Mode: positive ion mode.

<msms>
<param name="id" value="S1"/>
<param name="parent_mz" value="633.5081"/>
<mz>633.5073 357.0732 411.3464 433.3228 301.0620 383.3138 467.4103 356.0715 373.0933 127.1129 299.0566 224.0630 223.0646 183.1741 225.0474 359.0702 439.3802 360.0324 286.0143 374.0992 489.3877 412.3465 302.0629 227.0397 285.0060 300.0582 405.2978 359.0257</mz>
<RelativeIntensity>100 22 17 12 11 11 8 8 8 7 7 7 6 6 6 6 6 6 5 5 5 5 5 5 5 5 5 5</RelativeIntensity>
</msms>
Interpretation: Composition C37H70NaO6+; not identified further. It comes off at 9.5 min.

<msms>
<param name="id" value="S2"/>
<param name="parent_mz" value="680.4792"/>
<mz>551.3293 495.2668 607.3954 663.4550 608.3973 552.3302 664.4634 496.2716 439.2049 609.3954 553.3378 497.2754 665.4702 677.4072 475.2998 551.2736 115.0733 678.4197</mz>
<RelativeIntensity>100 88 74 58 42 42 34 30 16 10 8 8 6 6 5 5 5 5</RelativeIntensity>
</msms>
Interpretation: [M+NH4]+ of C42H63O4P, probably Tris(2,4-di-tert-butylphenyl)phosphate, CC(C)(C)c1ccc(OP(=O)(Oc2ccc(C(C)(C)C)cc2C(C)(C)C)Oc2ccc(C(C)(C)C)cc2C(C)(C)C)c(C(C)(C)C)c1. Likely class: Organic phosphoric acids and derivatives. It comes off at 11.8 min.
Peak formulas, by exact mass: m/z 439.2049 C26H32O4P+; m/z 495.2668 C30H40O4P+; m/z 551.3293 C34H48O4P+; m/z 608.3973 C38H57O4P+•; m/z 609.3954 C37H56NO4P+•; m/z 663.4550 C42H64O4P+ loss of NH3; m/z 664.4634 C42H65O4P+•
Candidates for C42H63O4P [M+NH4]+, with the chance of each: 83% Tris(2,4-di-tert-butylphenyl)phosphate, CC(C)(C)c1ccc(OP(=O)(Oc2ccc(C(C)(C)C)cc2C(C)(C)C)Oc2ccc(C(C)(C)C)cc2C(C)(C)C)c(C(C)(C)C)c1; 17% something else

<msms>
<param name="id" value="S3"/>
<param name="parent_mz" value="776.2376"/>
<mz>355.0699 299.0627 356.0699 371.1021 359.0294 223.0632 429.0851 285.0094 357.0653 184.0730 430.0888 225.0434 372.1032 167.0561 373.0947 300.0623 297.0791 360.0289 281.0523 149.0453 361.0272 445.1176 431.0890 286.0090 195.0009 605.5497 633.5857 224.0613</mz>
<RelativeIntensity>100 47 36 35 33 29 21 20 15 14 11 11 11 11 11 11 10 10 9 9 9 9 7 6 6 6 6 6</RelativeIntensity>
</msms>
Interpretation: Reads as siloxane background ion. It comes off at 10.5 min.

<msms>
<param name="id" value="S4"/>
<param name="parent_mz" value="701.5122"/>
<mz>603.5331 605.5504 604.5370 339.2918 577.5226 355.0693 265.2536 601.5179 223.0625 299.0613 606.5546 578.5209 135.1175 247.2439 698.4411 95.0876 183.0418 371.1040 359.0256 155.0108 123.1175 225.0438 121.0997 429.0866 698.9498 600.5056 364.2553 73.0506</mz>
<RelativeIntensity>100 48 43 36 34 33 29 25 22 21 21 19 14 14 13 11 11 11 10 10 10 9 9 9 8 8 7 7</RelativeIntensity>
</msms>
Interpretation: Likely formula C39H73O8P ([M+H]+, ion C39H74O8P+). It comes off at 10.0 min.

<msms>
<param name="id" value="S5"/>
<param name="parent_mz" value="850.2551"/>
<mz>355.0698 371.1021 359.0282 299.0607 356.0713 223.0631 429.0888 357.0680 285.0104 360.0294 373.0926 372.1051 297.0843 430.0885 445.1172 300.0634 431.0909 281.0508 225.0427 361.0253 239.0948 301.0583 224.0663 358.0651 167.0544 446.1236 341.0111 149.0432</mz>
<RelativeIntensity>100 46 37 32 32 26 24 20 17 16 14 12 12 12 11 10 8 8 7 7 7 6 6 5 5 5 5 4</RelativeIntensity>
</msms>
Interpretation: Reads as siloxane background ion. It comes off at 10.9 min.

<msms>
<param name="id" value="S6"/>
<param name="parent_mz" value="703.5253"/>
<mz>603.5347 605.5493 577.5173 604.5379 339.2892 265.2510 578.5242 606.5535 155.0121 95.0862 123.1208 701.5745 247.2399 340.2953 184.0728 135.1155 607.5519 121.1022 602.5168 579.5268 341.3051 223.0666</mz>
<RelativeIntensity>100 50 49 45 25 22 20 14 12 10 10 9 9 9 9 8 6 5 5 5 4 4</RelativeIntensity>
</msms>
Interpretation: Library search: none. No confident formula. Precursor loses H3PO4 to 605.5493. It comes off at 10.0 min.

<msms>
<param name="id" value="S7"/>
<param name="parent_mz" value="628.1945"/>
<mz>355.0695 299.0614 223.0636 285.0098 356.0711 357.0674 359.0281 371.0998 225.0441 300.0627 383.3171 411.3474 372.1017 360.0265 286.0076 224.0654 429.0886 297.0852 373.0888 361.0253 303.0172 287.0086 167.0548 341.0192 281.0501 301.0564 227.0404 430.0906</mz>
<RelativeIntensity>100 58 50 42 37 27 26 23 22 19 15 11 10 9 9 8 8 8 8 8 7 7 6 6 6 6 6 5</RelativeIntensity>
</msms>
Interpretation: Reads as siloxane background ion. It comes off at 9.5 min.

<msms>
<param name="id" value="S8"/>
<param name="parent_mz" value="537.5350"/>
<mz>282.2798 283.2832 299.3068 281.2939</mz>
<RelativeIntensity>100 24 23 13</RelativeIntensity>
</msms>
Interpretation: Tentatively N-[2-(hexadecanoylamino)ethyl]hexadecanamide, CCCCCCCCCCCCCCCC(=O)NCCNC(=O)CCCCCCCCCCCCCCC or a related isomer (C34H68N2O2, [M+H]+). Likely class: Fatty Acyls. It comes off at 11.9 min.
Peak formulas, by exact mass: m/z 281.2939 C18H37N2+; m/z 282.2798 C18H36NO+; m/z 299.3068 C18H39N2O+
Candidates for C34H68N2O2 [M+H]+, with the chance of each: 68% N-[2-(hexadecanoylamino)ethyl]hexadecanamide, CCCCCCCCCCCCCCCC(=O)NCCNC(=O)CCCCCCCCCCCCCCC; 32% something else

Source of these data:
Mass spectrometer: maXis
Study design: Grain, plant, animal-feed and complex food samples from the Global FoodOmics project were profiled by untargeted LC-MS/MS. The design is a survey of many different foods with no intervention.
Method: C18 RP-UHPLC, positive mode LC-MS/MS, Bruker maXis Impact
Run type: blank
Title: GFOP - Food - Plate22 grain complex
Tags: Global FoodOmics, GFOP, grain, complex, metabolome, microbiome
Repository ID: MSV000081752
